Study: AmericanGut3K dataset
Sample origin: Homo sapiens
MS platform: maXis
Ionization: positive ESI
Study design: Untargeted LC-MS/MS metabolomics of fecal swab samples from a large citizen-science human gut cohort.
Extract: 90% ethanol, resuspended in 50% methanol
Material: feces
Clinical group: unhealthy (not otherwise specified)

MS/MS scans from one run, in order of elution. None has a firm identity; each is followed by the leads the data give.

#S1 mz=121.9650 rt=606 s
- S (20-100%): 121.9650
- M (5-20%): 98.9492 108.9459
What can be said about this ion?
Reads as inorganic or metal-containing ion. This scan alone may not settle the call.

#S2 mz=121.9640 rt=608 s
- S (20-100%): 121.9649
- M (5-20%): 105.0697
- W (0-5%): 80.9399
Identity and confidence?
Reads as inorganic or metal-containing ion. This scan alone may not settle the call.

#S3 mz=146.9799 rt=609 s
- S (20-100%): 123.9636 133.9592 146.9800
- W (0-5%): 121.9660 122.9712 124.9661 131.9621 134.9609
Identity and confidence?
Reads as inorganic or metal-containing ion.

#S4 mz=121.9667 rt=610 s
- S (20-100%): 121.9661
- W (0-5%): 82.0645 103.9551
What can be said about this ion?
Reads as inorganic or metal-containing ion. This scan alone may not settle the call.

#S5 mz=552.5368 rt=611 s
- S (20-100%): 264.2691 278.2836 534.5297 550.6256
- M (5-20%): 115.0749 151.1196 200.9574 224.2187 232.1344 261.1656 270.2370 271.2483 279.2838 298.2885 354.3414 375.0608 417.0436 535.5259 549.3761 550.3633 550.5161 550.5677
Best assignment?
Ion formula C35H70NO3+; adduct and structure open. This scan alone may not settle the call.

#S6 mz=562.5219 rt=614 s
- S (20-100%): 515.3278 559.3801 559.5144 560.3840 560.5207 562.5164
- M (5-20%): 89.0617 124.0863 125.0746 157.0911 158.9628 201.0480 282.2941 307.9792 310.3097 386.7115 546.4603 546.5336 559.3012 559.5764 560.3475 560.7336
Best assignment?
Best ion formula, uncertain: C36H68NO3+. This scan alone may not settle the call. Some main peaks are unassigned, so the spectrum may be mixed.

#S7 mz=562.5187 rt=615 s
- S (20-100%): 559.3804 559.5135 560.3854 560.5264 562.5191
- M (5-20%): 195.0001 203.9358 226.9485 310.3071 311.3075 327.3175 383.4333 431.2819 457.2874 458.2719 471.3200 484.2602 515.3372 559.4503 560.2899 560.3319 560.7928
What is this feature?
Ion formula C36H68NO3+; adduct and structure open. This scan alone may not settle the call.

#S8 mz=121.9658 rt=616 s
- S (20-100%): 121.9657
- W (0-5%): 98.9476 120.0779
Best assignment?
Reads as inorganic or metal-containing ion. This scan alone may not settle the call.

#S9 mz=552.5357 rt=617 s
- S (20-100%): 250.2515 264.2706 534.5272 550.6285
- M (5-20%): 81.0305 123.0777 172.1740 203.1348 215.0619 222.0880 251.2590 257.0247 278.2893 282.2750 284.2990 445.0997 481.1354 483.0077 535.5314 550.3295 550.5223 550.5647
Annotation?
Ion formula C35H70NO3+; adduct and structure open.

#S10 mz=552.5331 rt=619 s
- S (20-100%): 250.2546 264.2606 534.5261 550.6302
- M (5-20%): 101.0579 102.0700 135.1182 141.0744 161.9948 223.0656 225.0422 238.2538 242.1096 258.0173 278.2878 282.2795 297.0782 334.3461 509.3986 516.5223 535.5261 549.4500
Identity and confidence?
Best ion formula, uncertain: C35H70NO3+. Some main peaks are unassigned, so the spectrum may be mixed.

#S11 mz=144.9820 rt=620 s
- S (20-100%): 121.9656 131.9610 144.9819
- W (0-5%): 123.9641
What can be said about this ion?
Reads as inorganic or metal-containing ion.

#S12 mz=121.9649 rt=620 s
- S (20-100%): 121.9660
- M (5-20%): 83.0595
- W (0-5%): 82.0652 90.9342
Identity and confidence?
Reads as inorganic or metal-containing ion. This scan alone may not settle the call.

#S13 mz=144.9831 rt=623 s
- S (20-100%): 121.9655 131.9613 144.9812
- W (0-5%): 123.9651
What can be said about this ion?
Reads as inorganic or metal-containing ion.

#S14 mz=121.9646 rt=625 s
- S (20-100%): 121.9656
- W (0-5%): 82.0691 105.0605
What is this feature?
Reads as inorganic or metal-containing ion. This scan alone may not settle the call.

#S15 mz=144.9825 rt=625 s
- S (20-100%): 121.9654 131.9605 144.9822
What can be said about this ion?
Reads as inorganic or metal-containing ion.

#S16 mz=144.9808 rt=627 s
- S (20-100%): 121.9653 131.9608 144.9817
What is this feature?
Reads as inorganic or metal-containing ion.

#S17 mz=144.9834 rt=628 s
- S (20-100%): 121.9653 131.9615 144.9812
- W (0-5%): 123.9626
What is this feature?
Best ion formula, uncertain: C5H2N2NaS+. This scan alone may not settle the call. Some main peaks are unassigned, so the spectrum may be mixed.

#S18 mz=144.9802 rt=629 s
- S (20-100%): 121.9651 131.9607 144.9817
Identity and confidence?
Reads as inorganic or metal-containing ion. This scan alone may not settle the call.

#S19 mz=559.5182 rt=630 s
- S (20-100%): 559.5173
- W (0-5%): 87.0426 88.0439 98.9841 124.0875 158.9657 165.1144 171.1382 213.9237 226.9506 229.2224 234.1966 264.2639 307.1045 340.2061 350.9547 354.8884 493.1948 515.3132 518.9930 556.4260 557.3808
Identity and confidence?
Best ion formula, uncertain: C34H68N2NaO2+. This ion alone may not settle the call.

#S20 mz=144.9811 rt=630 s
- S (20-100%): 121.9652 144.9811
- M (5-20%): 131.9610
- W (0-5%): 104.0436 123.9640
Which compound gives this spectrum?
Reads as inorganic or metal-containing ion.

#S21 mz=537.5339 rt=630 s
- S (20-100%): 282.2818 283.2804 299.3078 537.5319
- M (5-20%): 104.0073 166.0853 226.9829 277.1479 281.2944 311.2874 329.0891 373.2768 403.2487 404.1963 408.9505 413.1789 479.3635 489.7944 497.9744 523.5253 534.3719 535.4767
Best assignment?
Best ion formula, uncertain: C34H69N2O2+. This scan alone may not settle the call.

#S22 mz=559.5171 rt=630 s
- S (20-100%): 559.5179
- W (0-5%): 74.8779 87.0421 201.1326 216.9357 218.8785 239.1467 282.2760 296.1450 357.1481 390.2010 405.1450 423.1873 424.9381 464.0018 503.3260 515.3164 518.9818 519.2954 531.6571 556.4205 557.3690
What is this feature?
Best ion formula, uncertain: C34H68N2NaO2+. This ion alone may not settle the call.

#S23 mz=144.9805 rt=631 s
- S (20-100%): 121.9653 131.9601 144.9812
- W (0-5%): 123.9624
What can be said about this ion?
Reads as inorganic or metal-containing ion.
